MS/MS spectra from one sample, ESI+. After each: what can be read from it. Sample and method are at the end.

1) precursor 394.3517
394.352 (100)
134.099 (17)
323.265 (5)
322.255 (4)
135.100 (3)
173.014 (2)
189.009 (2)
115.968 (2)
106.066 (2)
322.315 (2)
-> Ion formula probably C21H48NO5+. The call may need more than this one scan. RT = 7.0 min

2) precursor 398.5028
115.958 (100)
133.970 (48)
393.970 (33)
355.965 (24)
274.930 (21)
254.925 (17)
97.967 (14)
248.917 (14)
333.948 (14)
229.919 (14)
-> Reads as inorganic or metal-containing ion. This scan alone may not settle the call. RT = 1.0 min

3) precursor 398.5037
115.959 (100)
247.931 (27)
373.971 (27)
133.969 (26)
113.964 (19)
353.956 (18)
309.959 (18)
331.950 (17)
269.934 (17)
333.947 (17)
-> Reads as inorganic or metal-containing ion. This scan alone may not settle the call. RT = 5.5 min

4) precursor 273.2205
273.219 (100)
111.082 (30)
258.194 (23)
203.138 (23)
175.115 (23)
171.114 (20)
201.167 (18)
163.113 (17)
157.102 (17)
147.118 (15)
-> Ion formula probably C19H29O+. RT = 2.7 min

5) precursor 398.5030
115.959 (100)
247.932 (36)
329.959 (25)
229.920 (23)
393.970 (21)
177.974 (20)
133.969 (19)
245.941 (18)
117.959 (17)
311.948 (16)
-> Reads as inorganic or metal-containing ion. This scan alone may not settle the call. RT = 5.2 min

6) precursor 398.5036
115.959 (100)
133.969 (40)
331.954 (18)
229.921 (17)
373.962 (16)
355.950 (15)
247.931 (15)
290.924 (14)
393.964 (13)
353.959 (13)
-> Reads as inorganic or metal-containing ion. This scan alone may not settle the call. RT = 1.5 min

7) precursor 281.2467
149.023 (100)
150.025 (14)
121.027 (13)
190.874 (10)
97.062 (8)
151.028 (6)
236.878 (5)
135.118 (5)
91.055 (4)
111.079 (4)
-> Ion formula probably C18H33O2+. Much of the strong signal is not assigned to this ion. RT = 2.5 min

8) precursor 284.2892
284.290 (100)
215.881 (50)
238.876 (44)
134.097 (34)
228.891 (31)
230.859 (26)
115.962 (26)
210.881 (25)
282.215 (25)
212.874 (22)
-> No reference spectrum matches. Formula: undetermined. RT = 2.8 min

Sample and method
Instrument: maXis
Run details: run type: blank; method: aqueous extract, maXis
Data set: Human dataset
